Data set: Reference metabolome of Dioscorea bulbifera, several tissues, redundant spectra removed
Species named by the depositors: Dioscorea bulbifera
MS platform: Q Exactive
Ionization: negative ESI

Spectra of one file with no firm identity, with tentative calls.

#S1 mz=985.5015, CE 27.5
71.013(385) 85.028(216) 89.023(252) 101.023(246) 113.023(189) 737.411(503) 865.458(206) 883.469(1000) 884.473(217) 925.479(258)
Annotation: Likely formula C47H74O18 ([M+CH3COO]-, ion C49H77O20-). Likely class: Steroids and steroid derivatives.
Annotated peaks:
925.479: C47H73O18-
883.469: C45H71O17-
865.458: C45H69O16-
737.411: C39H61O13-

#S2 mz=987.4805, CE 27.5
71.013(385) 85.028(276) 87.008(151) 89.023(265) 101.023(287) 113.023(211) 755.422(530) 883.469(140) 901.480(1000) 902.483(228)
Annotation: Composition C48H75O21-; not identified further.

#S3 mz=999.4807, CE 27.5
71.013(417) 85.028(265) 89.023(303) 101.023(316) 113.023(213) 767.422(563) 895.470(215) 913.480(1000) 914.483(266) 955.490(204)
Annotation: Tentative composition C55H67N8O8S-.
Annotated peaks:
955.490: C54H67N8O6S-
913.480: C52H65N8O5S-
113.023: C3H3N3O2-•
